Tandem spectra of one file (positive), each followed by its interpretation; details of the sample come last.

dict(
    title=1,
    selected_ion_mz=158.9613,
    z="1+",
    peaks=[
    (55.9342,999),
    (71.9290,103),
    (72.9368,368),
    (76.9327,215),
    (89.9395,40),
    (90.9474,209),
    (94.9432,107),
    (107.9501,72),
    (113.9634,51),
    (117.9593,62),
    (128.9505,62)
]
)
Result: Reads as inorganic or metal-containing ion. Observed at 9.4 min.

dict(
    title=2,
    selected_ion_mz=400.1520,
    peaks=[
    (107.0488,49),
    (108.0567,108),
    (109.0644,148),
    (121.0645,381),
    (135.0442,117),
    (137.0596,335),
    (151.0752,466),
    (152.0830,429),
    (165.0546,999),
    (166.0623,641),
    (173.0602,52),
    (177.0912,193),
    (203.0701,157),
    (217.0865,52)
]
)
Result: Small ions: 151.0752 C9H11O2+, 137.0596 C8H9O2+, 121.0645 C8H9O+, 109.0644 C7H9O+. Formula candidates: C18H27NO7P+, score 0.16. Observed at 9.4 min.

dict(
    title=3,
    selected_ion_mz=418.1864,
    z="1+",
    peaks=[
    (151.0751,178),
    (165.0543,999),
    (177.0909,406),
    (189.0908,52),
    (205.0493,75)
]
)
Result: [M+NH4]+ of C22H24O7; best candidate, uncertain: COc1ccc(CC2COC(=O)C2Cc2cc(OC)c3c(c2)OCO3)cc1OC. Observed at 9.4 min.
Chance of each structure for C22H24O7 [M+NH4]+: 0.61 COc1ccc(CC2COC(=O)C2Cc2cc(OC)c3c(c2)OCO3)cc1OC; 0.39 something else
Assigned peaks: 151.0751 C9H11O2+; 165.0543 C9H9O3+; 177.0909 C11H13O2+; 189.0908 C12H13O2+; 205.0493 C11H9O4+

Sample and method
Species: Piper nigrum
Method: Orbitrap ID-X, LC-MS/MS
Data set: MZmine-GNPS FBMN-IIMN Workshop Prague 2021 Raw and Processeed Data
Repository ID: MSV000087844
